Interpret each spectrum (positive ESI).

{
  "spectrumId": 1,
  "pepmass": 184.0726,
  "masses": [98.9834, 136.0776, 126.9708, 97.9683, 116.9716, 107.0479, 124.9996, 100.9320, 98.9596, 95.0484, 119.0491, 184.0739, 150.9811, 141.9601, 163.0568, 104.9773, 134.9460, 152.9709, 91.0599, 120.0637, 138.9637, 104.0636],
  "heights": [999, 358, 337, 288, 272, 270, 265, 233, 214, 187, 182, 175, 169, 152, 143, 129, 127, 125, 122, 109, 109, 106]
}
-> Best ion formula, uncertain: C5H15NO4P+. Possibly formed in the source. Much of the strong signal is not assigned to this ion. Observed at 0.4 min.

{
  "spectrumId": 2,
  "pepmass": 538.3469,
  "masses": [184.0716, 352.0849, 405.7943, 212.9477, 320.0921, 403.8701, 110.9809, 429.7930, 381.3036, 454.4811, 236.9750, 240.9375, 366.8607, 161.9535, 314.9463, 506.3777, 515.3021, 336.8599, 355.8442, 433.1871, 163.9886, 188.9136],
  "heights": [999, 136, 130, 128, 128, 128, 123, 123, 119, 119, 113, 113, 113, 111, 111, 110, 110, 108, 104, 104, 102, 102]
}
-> Best ion formula, uncertain: C26H53NO8P+. Much of the strong signal is not assigned to this ion. Observed at 9.2 min.

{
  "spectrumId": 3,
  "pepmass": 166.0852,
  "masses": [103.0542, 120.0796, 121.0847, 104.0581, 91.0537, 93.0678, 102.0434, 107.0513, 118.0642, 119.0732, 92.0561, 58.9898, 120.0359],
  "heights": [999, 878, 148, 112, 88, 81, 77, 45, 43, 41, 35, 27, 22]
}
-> C9H12NO2+; most likely C9H11NO2 as [M+H]+. No structure assigned. A better scan would help confirm this. (p = 0.78). Observed at 0.5 min.
Peak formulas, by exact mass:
91.0537 C7H7+
103.0542 C8H7+
118.0642 C8H8N+
120.0796 C8H10N+

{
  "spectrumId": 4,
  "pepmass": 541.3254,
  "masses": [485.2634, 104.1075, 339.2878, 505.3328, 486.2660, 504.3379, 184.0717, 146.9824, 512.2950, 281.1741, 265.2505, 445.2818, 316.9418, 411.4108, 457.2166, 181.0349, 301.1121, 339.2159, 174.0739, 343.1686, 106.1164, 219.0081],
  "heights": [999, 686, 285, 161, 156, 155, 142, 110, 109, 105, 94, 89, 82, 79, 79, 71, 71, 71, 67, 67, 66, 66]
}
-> Losses from the precursor: C4H8 to 485.2634. Fragments with one fitting formula: 104.1075 C5H14NO+. Observed at 8.9 min.

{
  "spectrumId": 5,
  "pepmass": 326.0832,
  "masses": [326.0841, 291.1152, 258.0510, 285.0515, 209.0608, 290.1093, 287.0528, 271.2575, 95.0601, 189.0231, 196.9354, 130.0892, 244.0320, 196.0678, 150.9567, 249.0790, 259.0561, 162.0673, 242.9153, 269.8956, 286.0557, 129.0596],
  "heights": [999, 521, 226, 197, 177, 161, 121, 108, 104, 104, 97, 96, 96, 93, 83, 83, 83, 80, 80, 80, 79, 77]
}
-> Tentatively Midazolam, Cc1ncc2n1-c1ccc(Cl)cc1C(c1ccccc1F)=NC2 (C18H13ClFN3, [M+H]+). Observed at 5.0 min.

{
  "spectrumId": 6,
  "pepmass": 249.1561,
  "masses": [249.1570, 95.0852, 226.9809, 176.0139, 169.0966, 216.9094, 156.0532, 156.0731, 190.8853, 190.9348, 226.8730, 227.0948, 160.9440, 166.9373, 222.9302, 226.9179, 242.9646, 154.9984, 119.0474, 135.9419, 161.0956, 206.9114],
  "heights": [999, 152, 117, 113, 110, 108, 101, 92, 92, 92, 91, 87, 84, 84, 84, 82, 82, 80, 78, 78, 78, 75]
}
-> Best ion formula, uncertain: C12H22N2NaO2+. A better scan would help confirm this. Observed at 0.9 min.

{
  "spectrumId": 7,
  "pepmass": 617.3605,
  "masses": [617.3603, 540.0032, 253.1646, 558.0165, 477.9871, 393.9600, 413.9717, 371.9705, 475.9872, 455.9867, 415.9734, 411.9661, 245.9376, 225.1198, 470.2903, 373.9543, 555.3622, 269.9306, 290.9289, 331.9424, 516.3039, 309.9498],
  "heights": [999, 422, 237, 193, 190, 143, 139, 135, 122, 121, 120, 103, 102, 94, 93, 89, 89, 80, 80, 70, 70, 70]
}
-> Best ion formula, uncertain: C26H49N8O9+. A better scan would help confirm this. Much of the strong signal is not assigned to this ion. Observed at 3.1 min.

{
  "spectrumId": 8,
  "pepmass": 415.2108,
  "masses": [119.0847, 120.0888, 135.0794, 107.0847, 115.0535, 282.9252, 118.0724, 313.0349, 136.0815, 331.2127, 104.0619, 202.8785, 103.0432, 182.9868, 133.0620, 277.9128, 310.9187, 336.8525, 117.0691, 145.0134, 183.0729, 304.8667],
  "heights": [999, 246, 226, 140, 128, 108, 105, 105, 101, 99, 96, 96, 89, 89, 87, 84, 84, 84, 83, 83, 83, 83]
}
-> Ion formula C24H31O6+; adduct and structure open. A better scan would help confirm this. (p = 0.91). Observed at 7.8 min.
Peak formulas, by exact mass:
107.0847 C8H11+
115.0535 C9H7+
117.0691 C9H9+
119.0847 C9H11+
135.0794 C9H11O+
145.0134 C5H5O5+

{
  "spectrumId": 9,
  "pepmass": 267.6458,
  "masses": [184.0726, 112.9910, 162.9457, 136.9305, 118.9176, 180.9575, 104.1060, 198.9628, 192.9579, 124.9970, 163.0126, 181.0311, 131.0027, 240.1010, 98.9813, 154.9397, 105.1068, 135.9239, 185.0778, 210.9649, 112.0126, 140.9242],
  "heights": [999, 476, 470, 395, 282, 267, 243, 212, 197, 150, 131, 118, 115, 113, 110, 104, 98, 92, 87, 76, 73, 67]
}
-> Likely inorganic or metal-containing ion. A better scan would help confirm this. (p = 0.78). Observed at 8.6 min.

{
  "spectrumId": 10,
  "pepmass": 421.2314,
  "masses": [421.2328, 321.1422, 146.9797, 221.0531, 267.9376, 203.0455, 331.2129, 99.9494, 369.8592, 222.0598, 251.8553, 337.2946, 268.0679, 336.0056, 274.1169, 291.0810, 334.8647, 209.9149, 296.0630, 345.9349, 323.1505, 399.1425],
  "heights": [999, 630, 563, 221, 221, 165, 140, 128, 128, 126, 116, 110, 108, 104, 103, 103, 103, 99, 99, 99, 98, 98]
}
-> Tentatively Tri(butoxyethyl)phosphate, CCCCOCCOP(=O)(OCCOCCCC)OCCOCCCC (C18H39O7P, [M+Na]+). Observed at 9.2 min.

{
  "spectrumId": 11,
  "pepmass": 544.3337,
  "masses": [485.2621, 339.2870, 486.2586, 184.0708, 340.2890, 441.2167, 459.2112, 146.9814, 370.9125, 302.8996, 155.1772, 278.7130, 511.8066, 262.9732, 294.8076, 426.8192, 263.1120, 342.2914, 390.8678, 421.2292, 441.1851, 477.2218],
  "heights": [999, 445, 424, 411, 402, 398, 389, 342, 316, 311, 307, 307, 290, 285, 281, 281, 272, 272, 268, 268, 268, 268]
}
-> Best ion formula, uncertain: C26H52NNaO7P+. A better scan would help confirm this. Much of the strong signal is not assigned to this ion. Observed at 9.0 min.

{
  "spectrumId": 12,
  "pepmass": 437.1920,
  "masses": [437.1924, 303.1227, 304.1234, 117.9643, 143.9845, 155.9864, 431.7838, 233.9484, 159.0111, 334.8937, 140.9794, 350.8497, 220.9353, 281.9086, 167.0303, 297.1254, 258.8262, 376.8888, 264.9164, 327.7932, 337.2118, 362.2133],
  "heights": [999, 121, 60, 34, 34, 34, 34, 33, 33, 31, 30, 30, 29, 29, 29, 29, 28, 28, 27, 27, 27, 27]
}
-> Best ion formula, uncertain: C24H30NaO6+. Observed at 7.7 min.

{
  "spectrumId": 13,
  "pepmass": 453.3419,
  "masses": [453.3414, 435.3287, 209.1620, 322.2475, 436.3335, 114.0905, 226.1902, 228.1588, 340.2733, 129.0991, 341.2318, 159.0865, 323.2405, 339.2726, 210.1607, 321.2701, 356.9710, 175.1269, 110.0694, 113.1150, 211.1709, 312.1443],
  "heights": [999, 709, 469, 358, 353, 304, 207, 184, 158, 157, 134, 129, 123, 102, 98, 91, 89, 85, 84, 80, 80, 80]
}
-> Ion formula C24H45N4O4+; adduct and structure open. A better scan would help confirm this. (p = 0.93). Observed at 3.7 min.
Peak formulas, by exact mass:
114.0905 C6H12NO+
159.0865 C5H11N4O2+
209.1620 C7H21N4O3+
226.1902 C12H24N3O+
228.1588 C12H22NO3+
322.2475 C18H32N3O2+
323.2405 C17H31N4O2+
339.2726 C18H35N4O2+
340.2733 C22H34N3+
435.3287 C24H43N4O3+
453.3414 C24H45N4O4+ (precursor)

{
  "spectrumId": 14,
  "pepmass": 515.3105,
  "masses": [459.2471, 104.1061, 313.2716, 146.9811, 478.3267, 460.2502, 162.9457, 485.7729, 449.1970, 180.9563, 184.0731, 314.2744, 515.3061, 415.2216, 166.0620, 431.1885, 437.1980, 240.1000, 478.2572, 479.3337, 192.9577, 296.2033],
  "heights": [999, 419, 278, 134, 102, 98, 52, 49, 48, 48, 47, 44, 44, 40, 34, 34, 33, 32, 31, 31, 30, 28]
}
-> Losses from the precursor: C4H8 to 459.2471. Fragments with one fitting formula: 104.1061 C5H14NO+. Observed at 8.6 min.

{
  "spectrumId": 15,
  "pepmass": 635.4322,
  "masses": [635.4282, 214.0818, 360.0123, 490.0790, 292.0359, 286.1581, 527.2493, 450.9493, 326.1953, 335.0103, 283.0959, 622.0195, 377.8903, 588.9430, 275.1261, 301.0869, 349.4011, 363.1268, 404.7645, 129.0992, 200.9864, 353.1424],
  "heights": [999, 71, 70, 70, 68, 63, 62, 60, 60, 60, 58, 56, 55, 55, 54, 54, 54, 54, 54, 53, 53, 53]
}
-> Best ion formula, uncertain: C31H64NaO11+. This ion alone may not settle the call. Observed at 9.0 min.

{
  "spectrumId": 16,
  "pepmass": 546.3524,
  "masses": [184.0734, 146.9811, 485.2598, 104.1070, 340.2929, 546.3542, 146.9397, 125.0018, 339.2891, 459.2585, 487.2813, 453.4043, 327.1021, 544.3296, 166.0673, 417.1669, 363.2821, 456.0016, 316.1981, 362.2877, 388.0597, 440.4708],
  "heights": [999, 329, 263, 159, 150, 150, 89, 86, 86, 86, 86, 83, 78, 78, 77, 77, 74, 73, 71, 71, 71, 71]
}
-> C28H53NO7P+; most likely C28H52NO7P as [M+H]+. No structure assigned. Class: Glycerophospholipids. (p = 0.71). Observed at 8.7 min.
Peak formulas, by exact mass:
104.1070 C5H14NO+
184.0734 C5H15NO4P+
339.2891 C21H39O3+
487.2813 C25H44O7P+
546.3542 C28H53NO7P+ (precursor)

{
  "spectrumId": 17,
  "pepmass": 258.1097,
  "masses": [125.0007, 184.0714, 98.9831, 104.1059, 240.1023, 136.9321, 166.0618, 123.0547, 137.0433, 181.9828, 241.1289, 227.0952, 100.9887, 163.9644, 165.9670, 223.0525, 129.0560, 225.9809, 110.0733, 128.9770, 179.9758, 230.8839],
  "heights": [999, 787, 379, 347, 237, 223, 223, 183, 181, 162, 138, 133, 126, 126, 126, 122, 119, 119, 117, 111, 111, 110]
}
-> Ion formula C8H21NO6P+; adduct and structure open. Observed at 0.3 min.

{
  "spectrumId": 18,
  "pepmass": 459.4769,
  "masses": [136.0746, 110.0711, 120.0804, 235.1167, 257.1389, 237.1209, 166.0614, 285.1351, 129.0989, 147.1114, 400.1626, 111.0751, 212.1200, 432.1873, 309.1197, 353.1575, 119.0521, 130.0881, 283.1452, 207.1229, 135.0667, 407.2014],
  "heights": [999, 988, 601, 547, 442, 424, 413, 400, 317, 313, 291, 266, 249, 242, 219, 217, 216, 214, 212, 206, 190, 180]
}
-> Fragments with one fitting formula: 147.1114 C6H15N2O2+, 120.0804 C8H10N+. Observed at 4.2 min.

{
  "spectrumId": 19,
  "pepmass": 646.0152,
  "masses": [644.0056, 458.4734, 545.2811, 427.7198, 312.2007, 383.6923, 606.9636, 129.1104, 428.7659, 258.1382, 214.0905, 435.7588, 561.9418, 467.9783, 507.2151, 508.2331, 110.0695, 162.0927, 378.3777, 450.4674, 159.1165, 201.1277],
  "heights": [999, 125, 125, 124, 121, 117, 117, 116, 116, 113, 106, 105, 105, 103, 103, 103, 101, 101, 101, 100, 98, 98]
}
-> Fragments with one fitting formula: 159.1165 C12H15+. Observed at 5.2 min.

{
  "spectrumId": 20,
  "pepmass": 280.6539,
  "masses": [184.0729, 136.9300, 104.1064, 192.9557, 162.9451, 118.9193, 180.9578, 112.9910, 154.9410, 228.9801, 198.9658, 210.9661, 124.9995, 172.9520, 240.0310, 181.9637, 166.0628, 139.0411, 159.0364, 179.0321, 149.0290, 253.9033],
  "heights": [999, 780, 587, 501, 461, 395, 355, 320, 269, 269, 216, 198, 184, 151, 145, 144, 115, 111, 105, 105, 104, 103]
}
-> Likely inorganic or metal-containing ion. (p = 0.80). Observed at 8.9 min.

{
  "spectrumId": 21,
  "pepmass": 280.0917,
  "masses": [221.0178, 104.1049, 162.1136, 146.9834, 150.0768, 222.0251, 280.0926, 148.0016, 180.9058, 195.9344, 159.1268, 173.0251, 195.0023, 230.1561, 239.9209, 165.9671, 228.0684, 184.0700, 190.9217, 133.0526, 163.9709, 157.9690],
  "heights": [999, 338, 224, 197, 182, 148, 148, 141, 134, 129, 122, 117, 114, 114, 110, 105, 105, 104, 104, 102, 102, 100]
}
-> Ion formula C8H20NNaO6P+; adduct and structure open. A better scan would help confirm this. Observed at 0.3 min.

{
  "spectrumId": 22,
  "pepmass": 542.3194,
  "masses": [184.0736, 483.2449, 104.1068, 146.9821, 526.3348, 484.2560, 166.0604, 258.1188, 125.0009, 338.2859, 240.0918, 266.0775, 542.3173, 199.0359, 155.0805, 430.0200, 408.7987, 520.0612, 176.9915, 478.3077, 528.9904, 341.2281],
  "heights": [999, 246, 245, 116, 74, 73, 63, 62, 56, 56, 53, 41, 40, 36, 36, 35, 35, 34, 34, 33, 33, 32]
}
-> Best ion formula, uncertain: C26H50NNaO7P+. Class: Glycerophospholipids. (p = 0.73). Observed at 8.5 min.
Peak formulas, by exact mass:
104.1068 C5H14NO+
146.9821 C2H5NaO4P+
338.2859 C24H36N+
483.2449 C23H41NaO7P+
542.3173 C26H50NNaO7P+ (precursor)

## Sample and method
Sample origin: Homo sapiens
Instrument: maXis
Method: aqueous extract, maXis
Material: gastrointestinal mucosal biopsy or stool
Study: Human dataset
MassIVE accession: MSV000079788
